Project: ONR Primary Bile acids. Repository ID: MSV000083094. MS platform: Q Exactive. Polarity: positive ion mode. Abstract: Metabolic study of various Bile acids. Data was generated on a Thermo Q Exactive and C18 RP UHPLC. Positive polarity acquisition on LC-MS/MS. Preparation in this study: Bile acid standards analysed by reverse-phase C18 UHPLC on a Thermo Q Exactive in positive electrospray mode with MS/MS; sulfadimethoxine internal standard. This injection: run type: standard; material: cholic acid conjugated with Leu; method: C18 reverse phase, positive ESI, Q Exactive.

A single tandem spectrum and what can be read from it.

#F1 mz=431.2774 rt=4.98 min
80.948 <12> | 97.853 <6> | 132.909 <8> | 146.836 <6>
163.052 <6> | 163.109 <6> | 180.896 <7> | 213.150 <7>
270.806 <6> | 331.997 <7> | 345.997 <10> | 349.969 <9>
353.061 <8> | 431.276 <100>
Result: Best ion formula, uncertain: C24H40NaO5+. Another ion of the same compound would help confirm this.
